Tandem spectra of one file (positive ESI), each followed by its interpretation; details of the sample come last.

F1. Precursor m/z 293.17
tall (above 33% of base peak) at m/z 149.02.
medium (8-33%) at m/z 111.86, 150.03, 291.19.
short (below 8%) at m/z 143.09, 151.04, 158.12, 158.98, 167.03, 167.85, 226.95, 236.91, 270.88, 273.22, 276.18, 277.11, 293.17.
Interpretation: Best ion formula, uncertain: C17H25O4+. Eluted at 15.4 min.
Possible structures for C17H24O4 [M+H]+ (probability): monoisononyl phthalate, CC(C)CCCCCCOC(=O)c1ccccc1C(=O)O (0.10); 2-(3-methyloctan-4-yloxycarbonyl)benzoic acid, CCCCC(OC(=O)c1ccccc1C(=O)O)C(C)CC (0.05); 2-{[(3-ethylheptan-2-yl)oxy]carbonyl}benzoic acid, CCCCC(CC)C(C)OC(=O)c1ccccc1C(=O)O (0.04); 2-nonoxycarbonylbenzoic acid, CCCCCCCCCOC(=O)c1ccccc1C(=O)O (0.04); none of these (0.77)

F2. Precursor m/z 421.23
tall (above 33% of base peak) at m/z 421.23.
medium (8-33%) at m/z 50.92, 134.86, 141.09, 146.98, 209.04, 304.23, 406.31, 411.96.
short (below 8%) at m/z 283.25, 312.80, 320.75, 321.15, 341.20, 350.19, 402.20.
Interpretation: Best ion formula, uncertain: C18H39NaO7P+. Another ion of the same compound would help confirm this. Eluted at 15.6 min.

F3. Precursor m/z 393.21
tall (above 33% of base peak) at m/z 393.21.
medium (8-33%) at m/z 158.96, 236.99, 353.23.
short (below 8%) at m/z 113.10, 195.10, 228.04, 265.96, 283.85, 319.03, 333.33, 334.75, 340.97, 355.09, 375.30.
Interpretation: Best ion formula, uncertain: C25H29O4+. This scan alone may not settle the call. Eluted at 17.5 min.

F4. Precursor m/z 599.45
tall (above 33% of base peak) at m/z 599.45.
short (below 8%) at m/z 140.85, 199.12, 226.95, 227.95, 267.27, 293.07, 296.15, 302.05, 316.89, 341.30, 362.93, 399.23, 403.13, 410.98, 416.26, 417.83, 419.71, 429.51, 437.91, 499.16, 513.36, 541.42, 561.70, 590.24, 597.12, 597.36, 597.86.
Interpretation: Best ion formula, uncertain: C32H64NaO8+. Another ion of the same compound would help confirm this. Eluted at 17.6 min.

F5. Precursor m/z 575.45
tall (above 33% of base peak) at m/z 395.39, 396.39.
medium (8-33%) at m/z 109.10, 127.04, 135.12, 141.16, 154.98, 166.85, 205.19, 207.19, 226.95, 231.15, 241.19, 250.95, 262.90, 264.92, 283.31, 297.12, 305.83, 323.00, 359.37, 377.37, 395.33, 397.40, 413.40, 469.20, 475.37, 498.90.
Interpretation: Best ion formula, uncertain: C32H63O8+. Eluted at 18.0 min.

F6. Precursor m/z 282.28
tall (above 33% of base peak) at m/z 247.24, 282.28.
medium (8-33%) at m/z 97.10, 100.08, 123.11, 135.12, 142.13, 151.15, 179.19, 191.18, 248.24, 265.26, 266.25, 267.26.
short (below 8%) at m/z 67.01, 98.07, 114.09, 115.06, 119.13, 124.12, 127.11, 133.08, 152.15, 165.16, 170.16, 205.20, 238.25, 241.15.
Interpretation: Tentatively the lipid FA 18:1 amide (C18H35NO, [M+H]+). Eluted at 18.2 min.

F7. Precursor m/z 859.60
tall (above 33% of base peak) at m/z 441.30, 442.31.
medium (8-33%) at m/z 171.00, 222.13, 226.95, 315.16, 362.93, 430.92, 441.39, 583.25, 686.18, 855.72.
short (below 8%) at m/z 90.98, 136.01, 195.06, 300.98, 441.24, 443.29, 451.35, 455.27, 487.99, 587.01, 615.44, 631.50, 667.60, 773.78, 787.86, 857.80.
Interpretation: Composition C52H84NaO8+; not identified further. This scan alone may not settle the call. Eluted at 19.6 min.

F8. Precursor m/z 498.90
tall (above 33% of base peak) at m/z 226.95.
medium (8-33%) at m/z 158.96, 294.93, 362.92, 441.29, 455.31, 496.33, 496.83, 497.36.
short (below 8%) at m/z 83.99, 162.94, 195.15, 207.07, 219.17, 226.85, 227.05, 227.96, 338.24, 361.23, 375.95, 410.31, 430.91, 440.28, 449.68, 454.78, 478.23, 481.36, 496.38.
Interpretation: Reads as inorganic or metal-containing ion. This scan alone may not settle the call. Eluted at 19.9 min.

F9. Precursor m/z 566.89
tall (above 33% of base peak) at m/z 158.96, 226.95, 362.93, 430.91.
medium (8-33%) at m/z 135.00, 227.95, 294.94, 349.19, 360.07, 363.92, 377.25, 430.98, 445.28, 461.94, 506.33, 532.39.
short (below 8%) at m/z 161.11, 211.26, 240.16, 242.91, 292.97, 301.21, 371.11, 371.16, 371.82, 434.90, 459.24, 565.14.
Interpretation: Reads as inorganic or metal-containing ion. Eluted at 20.1 min.

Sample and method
Sample origin: Peltigera hymenina (lichen)
MS platform: maXis
This injection: method: UHPLC C18, Maxis Q-TOF, positive ESI; extract: 50:50 acetonitrile/water; material: lichen surface scrape
Study: Peltigera sp Lichen Average Surface Scrape
